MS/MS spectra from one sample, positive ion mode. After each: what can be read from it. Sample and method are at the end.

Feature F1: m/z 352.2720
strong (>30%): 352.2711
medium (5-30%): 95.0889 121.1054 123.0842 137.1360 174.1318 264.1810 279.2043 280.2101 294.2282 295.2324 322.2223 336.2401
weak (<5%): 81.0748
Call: Best ion formula, uncertain: C17H38NO6+. The call may need more than this one scan. Eluted at 7.7 min.

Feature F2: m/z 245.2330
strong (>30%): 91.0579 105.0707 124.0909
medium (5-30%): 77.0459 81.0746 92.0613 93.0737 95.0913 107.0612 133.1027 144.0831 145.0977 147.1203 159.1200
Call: No annotation. Eluted at 8.0 min.

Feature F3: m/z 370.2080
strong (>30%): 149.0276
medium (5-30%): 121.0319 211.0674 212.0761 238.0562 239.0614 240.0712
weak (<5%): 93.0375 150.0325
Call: Formula candidates: C19H32NO4S+ (score 0.53, explains 64%). If right, neutral C19H31NO4S, [M+H]+. Assuming C19H32NO4S+: main product ions: 240.0712 C11H14NO3S+, 212.0761 C10H14NO2S+, 149.0276 C5H9O3S+, 121.0319 C4H9O2S+. Eluted at 7.2 min.

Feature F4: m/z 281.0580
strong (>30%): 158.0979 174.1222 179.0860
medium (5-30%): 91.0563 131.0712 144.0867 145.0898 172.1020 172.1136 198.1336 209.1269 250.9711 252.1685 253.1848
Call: Unknown. Eluted at 8.7 min.

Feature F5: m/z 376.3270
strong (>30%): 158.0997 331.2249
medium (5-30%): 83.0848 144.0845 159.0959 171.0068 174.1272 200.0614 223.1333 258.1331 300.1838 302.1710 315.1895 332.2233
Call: Unassigned. Eluted at 7.9 min.

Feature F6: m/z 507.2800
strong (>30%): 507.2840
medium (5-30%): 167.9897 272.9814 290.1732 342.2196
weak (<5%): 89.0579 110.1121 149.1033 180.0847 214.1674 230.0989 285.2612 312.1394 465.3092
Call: Unassigned. Eluted at 8.3 min.

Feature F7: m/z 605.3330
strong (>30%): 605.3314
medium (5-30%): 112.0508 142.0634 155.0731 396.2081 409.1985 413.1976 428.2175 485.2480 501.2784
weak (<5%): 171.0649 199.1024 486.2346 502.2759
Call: By mass alone: 112.0508 C4H6N3O+. Eluted at 8.4 min.

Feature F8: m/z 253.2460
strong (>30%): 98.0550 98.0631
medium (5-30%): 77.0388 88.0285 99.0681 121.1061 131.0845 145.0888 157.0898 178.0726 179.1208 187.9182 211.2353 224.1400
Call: Mass differences fit C2H2O to 211.2353. Eluted at 8.6 min.

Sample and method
Source: Bacillus velezensis
Acquired on: Xevo G2 Q-Tof
Preparation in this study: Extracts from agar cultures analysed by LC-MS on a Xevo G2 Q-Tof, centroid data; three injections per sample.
Treatment: monoculture (no co-culture partner)
Medium: PDA
Study: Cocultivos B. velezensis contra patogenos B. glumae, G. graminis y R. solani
